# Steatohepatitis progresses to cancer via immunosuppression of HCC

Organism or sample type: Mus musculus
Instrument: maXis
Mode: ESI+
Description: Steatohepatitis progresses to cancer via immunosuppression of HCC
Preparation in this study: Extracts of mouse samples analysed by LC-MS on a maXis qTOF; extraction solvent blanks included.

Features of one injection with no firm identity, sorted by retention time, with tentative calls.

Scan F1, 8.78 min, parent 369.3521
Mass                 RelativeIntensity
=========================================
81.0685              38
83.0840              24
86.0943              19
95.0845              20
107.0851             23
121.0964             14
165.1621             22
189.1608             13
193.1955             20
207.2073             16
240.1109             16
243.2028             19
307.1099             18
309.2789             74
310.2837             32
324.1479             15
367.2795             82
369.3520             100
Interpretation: Ion formula C27H45+; adduct and structure open. This scan alone may not settle the call. Much of the strong signal is not assigned to this ion.

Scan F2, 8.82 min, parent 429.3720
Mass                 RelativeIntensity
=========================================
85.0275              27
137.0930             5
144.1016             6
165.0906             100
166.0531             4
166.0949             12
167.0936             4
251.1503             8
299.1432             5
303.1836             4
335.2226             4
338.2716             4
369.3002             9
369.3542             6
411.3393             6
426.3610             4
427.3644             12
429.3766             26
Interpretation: Ion formula probably C29H49O2+.
Assigned peaks: 85.0275 = C4H5O2+; 165.0906 = C10H13O2+; 429.3766 = C29H49O2+ precursor

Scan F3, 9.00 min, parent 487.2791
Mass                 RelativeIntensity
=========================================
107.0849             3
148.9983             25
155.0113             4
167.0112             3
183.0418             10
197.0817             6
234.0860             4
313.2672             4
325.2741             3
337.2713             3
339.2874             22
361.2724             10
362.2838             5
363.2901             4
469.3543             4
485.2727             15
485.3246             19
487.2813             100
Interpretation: Ion formula probably C23H45NaO7P+. Another ion of the same compound would help confirm this.
Assigned peaks: 107.0849 = C8H11+; 148.9983 = C2H7NaO4P+; 155.0113 = C3H8O5P+; 197.0817 = C10H13O4+; 325.2741 = C20H37O3+ (loss of C3H8NaO4P); 337.2713 = C19H38NaO3+ (loss of C4H7O4P); 361.2724 = C21H38NaO3+ (loss of C2H7O4P); 487.2813 = C23H45NaO7P+ precursor

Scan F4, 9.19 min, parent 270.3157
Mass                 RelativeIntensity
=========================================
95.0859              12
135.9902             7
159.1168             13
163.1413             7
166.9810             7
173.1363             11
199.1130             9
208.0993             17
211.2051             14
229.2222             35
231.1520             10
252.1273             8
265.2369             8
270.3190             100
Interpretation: No confident match or formula.

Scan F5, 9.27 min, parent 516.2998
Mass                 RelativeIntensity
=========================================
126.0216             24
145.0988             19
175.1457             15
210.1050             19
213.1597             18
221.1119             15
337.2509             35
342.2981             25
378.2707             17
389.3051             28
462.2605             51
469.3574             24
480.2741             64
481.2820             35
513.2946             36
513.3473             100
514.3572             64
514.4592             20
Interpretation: Ion formula probably C26H46NO7S+.

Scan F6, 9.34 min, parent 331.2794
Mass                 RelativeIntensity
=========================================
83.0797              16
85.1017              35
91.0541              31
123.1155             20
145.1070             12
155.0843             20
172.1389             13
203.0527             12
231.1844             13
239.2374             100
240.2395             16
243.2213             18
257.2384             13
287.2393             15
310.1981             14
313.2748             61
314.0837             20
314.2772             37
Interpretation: Low-mass fragments fit 91.0541 C7H7+, 85.1017 C6H13+. Often a marker: 91.0541 (benzyl or tropylium); isomers are possible.

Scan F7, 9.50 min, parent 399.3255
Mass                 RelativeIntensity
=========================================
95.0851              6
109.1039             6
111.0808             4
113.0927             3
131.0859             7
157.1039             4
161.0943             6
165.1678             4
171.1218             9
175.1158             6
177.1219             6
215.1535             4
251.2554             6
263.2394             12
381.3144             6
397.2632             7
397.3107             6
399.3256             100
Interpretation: Ion formula probably C27H43O2+.

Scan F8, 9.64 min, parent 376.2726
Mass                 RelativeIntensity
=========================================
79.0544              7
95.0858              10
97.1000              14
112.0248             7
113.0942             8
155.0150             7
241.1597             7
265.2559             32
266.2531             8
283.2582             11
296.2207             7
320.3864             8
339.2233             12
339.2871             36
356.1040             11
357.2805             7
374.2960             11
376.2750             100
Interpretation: Low-mass fragments fit 95.0858 C7H11+, 79.0544 C6H7+.

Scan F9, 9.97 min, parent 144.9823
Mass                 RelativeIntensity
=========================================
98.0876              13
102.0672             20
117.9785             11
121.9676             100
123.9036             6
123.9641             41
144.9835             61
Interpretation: Likely inorganic or metal-containing ion.

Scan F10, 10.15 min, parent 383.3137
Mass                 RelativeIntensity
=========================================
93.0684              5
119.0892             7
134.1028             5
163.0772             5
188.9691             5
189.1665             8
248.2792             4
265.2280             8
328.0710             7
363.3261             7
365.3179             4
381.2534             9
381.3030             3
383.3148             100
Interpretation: Ion formula probably C23H43O4+. This scan alone may not settle the call.

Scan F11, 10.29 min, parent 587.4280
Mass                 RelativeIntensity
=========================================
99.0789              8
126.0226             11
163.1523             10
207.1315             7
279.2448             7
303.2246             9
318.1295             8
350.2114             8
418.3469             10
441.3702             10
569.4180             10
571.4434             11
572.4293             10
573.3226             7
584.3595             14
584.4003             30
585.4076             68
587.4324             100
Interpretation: Losses from the precursor: H2O to 569.4180, C6H10O4 to 441.3702.

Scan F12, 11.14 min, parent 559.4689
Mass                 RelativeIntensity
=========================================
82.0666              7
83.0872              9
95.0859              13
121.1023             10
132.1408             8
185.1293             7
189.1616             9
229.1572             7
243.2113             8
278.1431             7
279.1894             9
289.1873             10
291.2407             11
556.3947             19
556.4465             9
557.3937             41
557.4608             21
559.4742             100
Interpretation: Ion formula probably C36H63O4+. This scan alone may not settle the call.

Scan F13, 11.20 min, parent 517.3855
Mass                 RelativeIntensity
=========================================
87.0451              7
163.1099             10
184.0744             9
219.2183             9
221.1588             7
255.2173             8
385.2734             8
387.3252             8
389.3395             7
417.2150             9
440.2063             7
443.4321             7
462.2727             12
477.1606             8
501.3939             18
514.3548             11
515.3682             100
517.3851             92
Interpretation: Unknown.

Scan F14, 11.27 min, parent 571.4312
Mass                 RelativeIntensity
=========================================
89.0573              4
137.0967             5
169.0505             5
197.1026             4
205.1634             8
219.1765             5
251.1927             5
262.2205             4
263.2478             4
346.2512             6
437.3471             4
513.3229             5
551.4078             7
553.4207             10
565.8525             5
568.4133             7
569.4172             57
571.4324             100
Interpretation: Losses from the precursor: H2O to 553.4207. Low-mass fragments fit 137.0967 C9H13O+.

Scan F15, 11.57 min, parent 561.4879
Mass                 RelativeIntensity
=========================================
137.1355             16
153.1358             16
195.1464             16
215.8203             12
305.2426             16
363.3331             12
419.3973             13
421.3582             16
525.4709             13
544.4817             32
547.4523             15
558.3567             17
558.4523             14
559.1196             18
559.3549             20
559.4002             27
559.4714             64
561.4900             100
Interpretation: Ion formula probably C36H65O4+.

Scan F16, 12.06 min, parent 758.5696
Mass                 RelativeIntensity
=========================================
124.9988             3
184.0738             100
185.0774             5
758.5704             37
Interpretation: Tentatively the lipid PC 34:2 (C42H80NO8P, [M+H]+).
Assigned peaks: 184.0738 = C5H15NO4P+; 758.5704 = C42H81NO8P+ precursor

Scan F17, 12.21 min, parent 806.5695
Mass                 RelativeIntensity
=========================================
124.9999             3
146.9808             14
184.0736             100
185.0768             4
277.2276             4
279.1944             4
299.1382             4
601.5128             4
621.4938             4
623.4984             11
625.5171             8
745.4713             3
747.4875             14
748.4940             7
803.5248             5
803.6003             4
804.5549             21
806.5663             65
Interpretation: Likely formula C46H80NO8P ([M+H]+, ion C46H81NO8P+).
Assigned peaks: 184.0736 = C5H15NO4P+; 279.1944 = C17H27O3+; 748.4940 = C42H71NO8P+ (loss of C4H10); 806.5663 = C46H81NO8P+ precursor

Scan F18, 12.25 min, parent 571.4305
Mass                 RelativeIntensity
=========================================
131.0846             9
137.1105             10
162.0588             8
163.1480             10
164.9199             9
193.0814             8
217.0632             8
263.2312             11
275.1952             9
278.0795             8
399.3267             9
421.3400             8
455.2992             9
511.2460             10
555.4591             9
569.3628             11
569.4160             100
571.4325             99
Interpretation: Low-mass fragments fit 163.1480 C12H19+, 131.0846 C10H11+.

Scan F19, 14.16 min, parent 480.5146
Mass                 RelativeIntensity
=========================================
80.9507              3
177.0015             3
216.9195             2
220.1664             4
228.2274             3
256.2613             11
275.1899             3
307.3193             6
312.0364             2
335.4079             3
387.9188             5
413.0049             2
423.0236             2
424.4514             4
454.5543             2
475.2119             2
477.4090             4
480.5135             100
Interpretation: Ion formula C32H66NO+; adduct and structure open. This scan alone may not settle the call.

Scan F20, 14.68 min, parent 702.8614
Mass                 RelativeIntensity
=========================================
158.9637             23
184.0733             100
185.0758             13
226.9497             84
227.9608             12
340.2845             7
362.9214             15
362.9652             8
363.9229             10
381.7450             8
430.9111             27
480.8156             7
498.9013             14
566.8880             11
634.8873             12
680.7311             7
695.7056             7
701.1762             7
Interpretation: Probably not a sample metabolite as such: salt cluster ion, C10H6O16F6Na9+. This scan alone may not settle the call.

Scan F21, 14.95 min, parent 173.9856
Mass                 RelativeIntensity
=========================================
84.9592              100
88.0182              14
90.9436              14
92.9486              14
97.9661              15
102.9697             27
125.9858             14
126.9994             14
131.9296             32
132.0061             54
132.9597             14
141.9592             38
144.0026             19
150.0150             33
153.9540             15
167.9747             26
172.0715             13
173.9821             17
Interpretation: Likely inorganic or metal-containing ion.

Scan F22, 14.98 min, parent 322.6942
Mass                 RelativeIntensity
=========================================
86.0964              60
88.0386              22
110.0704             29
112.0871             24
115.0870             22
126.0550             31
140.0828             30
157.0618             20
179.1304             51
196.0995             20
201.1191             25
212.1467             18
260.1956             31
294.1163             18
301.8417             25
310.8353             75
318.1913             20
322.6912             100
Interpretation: Low-mass fragments fit 115.0870 C5H11N2O+, 110.0704 C5H8N3+, 88.0386 C3H6NO2+, 86.0964 C5H12N+. Often a marker: 110.0704 (histidine immonium), 86.0964 (leucine or isoleucine immonium); isomers are possible.

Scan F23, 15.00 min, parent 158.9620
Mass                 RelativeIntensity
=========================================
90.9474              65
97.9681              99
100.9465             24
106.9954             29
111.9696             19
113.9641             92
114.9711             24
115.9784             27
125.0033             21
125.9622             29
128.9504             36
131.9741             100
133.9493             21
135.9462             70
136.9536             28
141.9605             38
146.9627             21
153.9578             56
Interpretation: Likely inorganic or metal-containing ion.

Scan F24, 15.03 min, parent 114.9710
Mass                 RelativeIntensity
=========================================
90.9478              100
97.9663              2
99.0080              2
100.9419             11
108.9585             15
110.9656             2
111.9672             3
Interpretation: Likely inorganic or metal-containing ion. This scan alone may not settle the call.
